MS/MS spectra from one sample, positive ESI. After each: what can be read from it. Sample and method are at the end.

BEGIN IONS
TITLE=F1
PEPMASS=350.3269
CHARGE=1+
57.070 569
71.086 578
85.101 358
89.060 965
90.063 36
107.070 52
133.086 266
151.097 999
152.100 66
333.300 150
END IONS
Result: Tentatively 2-[2-(2-tridecoxyethoxy)ethoxy]ethanol, CCCCCCCCCCCCCOCCOCCOCCO or a related isomer (C19H40O4, [M+NH4]+). Class: Organooxygen compounds. Retention time: 5.9 min.
Ranked candidates for C19H40O4 [M+NH4]+: 2-[2-(2-tridecoxyethoxy)ethoxy]ethanol, CCCCCCCCCCCCCOCCOCCOCCO: 0.59; 2-[2-[2-(11-methyldodecoxy)ethoxy]ethoxy]ethanol, CC(C)CCCCCCCCCCOCCOCCOCCO: 0.07; none of these: 0.34
Fragment ions: 333.300 = C19H41O4+ (NH3 lost); 151.097 = C6H15O4+; 107.070 = C4H11O3+; 85.101 = C6H13+; 71.086 = C5H11+; 57.070 = C4H9+

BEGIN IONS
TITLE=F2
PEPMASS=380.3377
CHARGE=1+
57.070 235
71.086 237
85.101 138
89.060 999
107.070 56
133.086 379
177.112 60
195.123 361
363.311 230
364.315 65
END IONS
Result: Likely 3,6,9,12-Tetraoxatetracosan-1-ol, CCCCCCCCCCCCOCCOCCOCCOCCO or a close isomer (C20H42O5, [M+NH4]+). Class: Organooxygen compounds. Retention time: 5.9 min.
Ranked candidates for C20H42O5 [M+NH4]+: 3,6,9,12-Tetraoxatetracosan-1-ol, CCCCCCCCCCCCOCCOCCOCCOCCO: 0.80; 2-[2-[2-[2-(5-methylundecoxy)ethoxy]ethoxy]ethoxy]ethanol, CCCCCCC(C)CCCCOCCOCCOCCOCCO: 0.05; none of these: 0.15
Fragment ions: 363.311 = C20H43O5+ (NH3 lost); 195.123 = C8H19O5+; 107.070 = C4H11O3+; 85.101 = C6H13+; 71.086 = C5H11+; 57.070 = C4H9+

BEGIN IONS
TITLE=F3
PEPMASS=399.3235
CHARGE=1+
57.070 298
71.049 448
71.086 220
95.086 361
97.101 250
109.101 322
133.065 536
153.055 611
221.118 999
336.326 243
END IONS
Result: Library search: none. Formula: undetermined. By mass alone: 153.055 C8H9O3+, 109.101 C8H13+, 97.101 C7H13+, 95.086 C7H11+, 71.086 C5H11+, 71.049 C4H7O+, 57.070 C4H9+. Retention time: 5.9 min.

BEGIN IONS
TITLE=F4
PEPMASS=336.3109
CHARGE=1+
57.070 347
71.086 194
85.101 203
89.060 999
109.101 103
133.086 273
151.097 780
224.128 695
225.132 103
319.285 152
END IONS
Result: Likely Triethylene Glycol Monododecyl Ether, CCCCCCCCCCCCOCCOCCOCCO or a close isomer (C18H38O4, [M+NH4]+). Class: Organooxygen compounds. Retention time: 5.9 min.
Ranked candidates for C18H38O4 [M+NH4]+: Triethylene Glycol Monododecyl Ether, CCCCCCCCCCCCOCCOCCOCCO: 0.75; 2-[2-[2-(10-methylundecoxy)ethoxy]ethoxy]ethanol, CC(C)CCCCCCCCCOCCOCCOCCO: 0.03; none of these: 0.22
Fragment ions: 319.285 = C18H39O4+ (NH3 lost); 151.097 = C6H15O4+; 109.101 = C8H13+; 85.101 = C6H13+; 71.086 = C5H11+; 57.070 = C4H9+

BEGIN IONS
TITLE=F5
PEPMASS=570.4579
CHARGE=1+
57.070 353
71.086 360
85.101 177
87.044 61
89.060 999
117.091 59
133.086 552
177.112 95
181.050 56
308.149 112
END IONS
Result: Tentatively CCCCCCCCCCCCCOCCOCCOCCOCCOCCOCCOCCOCCO or a related isomer (C29H60O9, [M+NH4]+). Class: Organooxygen compounds. Retention time: 5.9 min.
Ranked candidates for C29H60O9 [M+NH4]+: CCCCCCCCCCCCCOCCOCCOCCOCCOCCOCCOCCOCCO: 0.41; CC(C)CCCCCCCCCCOCCOCCOCCOCCOCCOCCOCCOCCO: 0.10; none of these: 0.49
Fragment ions: 181.050 = C9H9O4+; 177.112 = C8H17O4+; 133.086 = C6H13O3+; 117.091 = C6H13O2+; 89.060 = C4H9O2+; 87.044 = C4H7O2+; 85.101 = C6H13+; 71.086 = C5H11+; 57.070 = C4H9+

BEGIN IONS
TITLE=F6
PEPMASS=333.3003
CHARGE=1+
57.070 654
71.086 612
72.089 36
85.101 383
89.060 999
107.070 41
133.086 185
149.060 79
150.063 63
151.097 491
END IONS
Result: Tentatively 2-[2-(2-tridecoxyethoxy)ethoxy]ethanol, CCCCCCCCCCCCCOCCOCCOCCO or a related isomer (C19H40O4, [M+H]+). Class: Organooxygen compounds. Retention time: 6.0 min.
Ranked candidates for C19H40O4 [M+H]+: 2-[2-(2-tridecoxyethoxy)ethoxy]ethanol, CCCCCCCCCCCCCOCCOCCOCCO: 0.65; 2-[2-[2-(11-methyldodecoxy)ethoxy]ethoxy]ethanol, CC(C)CCCCCCCCCCOCCOCCOCCO: 0.04; none of these: 0.31
Fragment ions: 151.097 = C6H15O4+; 107.070 = C4H11O3+; 85.101 = C6H13+; 71.086 = C5H11+; 57.070 = C4H9+

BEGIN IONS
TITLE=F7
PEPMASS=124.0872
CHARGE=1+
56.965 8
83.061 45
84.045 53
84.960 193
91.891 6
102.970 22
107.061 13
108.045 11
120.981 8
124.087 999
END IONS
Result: Best ion formula, uncertain: C6H10N3+. May be an in-source fragment. Retention time: 6.0 min.

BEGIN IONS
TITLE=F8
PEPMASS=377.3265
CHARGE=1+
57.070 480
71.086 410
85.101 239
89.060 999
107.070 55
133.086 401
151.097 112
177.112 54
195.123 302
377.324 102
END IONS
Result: Tentatively 2-[2-[2-(2-tridecoxyethoxy)ethoxy]ethoxy]ethanol, CCCCCCCCCCCCCOCCOCCOCCOCCO or a related isomer (C21H44O5, [M+H]+). Class: Organooxygen compounds. Retention time: 6.0 min.
Ranked candidates for C21H44O5 [M+H]+: 2-[2-[2-(2-tridecoxyethoxy)ethoxy]ethoxy]ethanol, CCCCCCCCCCCCCOCCOCCOCCOCCO: 0.58; none of these: 0.42
Fragment ions: 377.324 = precursor; 195.123 = C8H19O5+; 151.097 = C6H15O4+; 107.070 = C4H11O3+; 85.101 = C6H13+; 71.086 = C5H11+; 57.070 = C4H9+

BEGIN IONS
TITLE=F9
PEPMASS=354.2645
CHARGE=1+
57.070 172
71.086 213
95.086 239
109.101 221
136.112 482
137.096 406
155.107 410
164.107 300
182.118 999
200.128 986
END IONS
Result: Ion C20H36NO4+, likely [M+H]+ of C20H35NO4; structure open. Retention time: 6.0 min.
Fragment ions: 200.128 = C10H18NO3+; 182.118 = C10H16NO2+; 164.107 = C10H14NO+; 155.107 = C9H15O2+; 137.096 = C9H13O+; 136.112 = C9H14N+; 109.101 = C8H13+; 95.086 = C7H11+; 71.086 = C5H11+; 57.070 = C4H9+

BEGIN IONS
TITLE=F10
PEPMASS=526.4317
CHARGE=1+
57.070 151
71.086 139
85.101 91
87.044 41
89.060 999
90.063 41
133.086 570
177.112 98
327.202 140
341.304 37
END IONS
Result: Tentatively CCCCCCCCCCCCCOCCOCCOCCOCCOCCOCCOCCO or a related isomer (C27H56O8, [M+NH4]+). Class: Organooxygen compounds. Retention time: 6.0 min.
Ranked candidates for C27H56O8 [M+NH4]+: CCCCCCCCCCCCCOCCOCCOCCOCCOCCOCCOCCO: 0.69; CC(C)CCCCCCCCCCOCCOCCOCCOCCOCCOCCOCCO: 0.04; none of these: 0.27
Fragment ions: 327.202 = C14H31O8+; 87.044 = C4H7O2+; 85.101 = C6H13+; 71.086 = C5H11+; 57.070 = C4H9+

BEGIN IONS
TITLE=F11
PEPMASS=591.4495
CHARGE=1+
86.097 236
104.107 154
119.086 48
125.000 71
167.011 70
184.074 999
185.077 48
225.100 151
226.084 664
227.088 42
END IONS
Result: Ion C31H64N2O6P+, likely [M+H]+ of C31H63N2O6P; structure open. Retention time: 6.0 min.
Fragment ions: 226.084 = C7H17NO5P+; 225.100 = C7H18N2O4P+; 184.074 = C5H15NO4P+; 167.011 = C4H8O5P+; 125.000 = C2H6O4P+; 119.086 = C9H11+; 104.107 = C5H14NO+; 86.097 = C5H12N+

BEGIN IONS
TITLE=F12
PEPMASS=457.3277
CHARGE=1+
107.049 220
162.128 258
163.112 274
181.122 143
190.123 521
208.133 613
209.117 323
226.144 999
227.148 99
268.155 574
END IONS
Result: Best ion formula, uncertain: C24H45N2O6+. This ion alone may not settle the call. Retention time: 6.1 min.
Fragment ions: 268.155 = C14H22NO4+; 226.144 = C12H20NO3+; 209.117 = C12H17O3+; 208.133 = C12H18NO2+; 190.123 = C12H16NO+; 181.122 = C11H17O2+; 163.112 = C11H15O+; 162.128 = C11H16N+; 107.049 = C7H7O+

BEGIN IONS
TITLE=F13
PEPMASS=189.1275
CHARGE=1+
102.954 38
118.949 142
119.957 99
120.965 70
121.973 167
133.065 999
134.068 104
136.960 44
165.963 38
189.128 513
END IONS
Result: Best ion formula, uncertain: C13H17O+. Retention time: 6.1 min.
Fragment ions: 189.128 = precursor; 133.065 = C9H9O+ (C4H8 lost)

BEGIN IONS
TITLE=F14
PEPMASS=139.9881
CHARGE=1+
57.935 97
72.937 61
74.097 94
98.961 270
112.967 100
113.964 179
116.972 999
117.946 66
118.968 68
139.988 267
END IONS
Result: Likely inorganic or metal-containing ion. Retention time: 6.1 min.

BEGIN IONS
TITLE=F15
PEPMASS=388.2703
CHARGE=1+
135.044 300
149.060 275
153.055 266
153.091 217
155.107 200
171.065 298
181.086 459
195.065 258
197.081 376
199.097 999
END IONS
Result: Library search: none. Ranked ion formulas (unconfirmed): C20H38NO6+ (92% of fragment height). Under C20H38NO6+: assigned ions: 199.097 C10H15O4+, 197.081 C10H13O4+, 195.065 C10H11O4+, 181.086 C10H13O3+, 171.065 C8H11O4+, 155.107 C9H15O2+, 153.091 C9H13O2+, 153.055 C8H9O3+, 149.060 C9H9O2+, 135.044 C8H7O2+. Retention time: 6.1 min.

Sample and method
Source: Mus musculus
MS platform: Q Exactive
Preparation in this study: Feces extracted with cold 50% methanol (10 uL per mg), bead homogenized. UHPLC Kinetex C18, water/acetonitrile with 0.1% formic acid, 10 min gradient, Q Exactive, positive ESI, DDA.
Method: C18 positive mode DDA Q Exactive
Project: Maternal Infant Mouse Antibiotics
Keywords: antibiotics, milk
